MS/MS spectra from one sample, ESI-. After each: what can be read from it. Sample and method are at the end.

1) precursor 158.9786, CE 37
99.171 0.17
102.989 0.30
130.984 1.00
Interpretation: Likely magnesium adduct ion: MgC3H3O6-. Confidence 0.86. Observed at 2723 s.

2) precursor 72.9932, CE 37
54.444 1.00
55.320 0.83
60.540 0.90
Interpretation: Ion formula C2HO3-; adduct and structure open. This scan alone may not settle the call. Some main peaks are unassigned, so the spectrum may be mixed. Observed at 2724 s.

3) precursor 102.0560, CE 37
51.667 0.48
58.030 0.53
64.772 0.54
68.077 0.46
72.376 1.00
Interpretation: Ion formula C4H8NO2-; adduct and structure open. This scan alone may not settle the call. Some main peaks are unassigned, so the spectrum may be mixed. Observed at 2730 s.

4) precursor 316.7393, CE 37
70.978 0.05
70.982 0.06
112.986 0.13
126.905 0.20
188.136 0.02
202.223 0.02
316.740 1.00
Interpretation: Likely inorganic or metal-containing ion. Confidence 0.80. Observed at 2731 s.

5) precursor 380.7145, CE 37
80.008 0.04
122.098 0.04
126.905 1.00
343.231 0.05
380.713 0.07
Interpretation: Likely inorganic or metal-containing ion. Confidence 0.65. Observed at 2731 s.

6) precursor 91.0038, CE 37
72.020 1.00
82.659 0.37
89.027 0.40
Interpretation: Ion formula C2H3O4-; adduct and structure open. Another ion of the same compound would help confirm this. Some main peaks are unassigned, so the spectrum may be mixed. Observed at 2732 s.

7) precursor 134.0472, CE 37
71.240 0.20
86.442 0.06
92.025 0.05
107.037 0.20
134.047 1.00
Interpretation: Best structure, with high confidence: Adenine, Nc1nc[nH]c2ncnc1-2 (C5H5N5, [M-H]-). Observed at 2738 s.

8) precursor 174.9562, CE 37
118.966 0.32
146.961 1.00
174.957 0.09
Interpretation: Likely inorganic or metal-containing ion. Confidence 0.80. Observed at 2741 s.

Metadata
Organism: Mus musculus
Acquired on: Thermo Q Exactive Plus Orbitrap
Study design: Primary hepatocytes from GLS2 knockout and wild-type mice were compared after a glutamine-free period and 60 min of glutamine resupply. The aim was to find metabolite features altered by GLS2 loss and to test a retention time prediction model for identifying them.
Treatment: 5 mM glutamine resupply after glutamine-free medium
Time: 60 min after glutamine
Genotype: wild type
Material: primary hepatocytes
Sample: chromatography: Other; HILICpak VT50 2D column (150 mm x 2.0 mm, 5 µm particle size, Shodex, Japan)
Data set: GLS2KO vs WT mouse hepatocytes
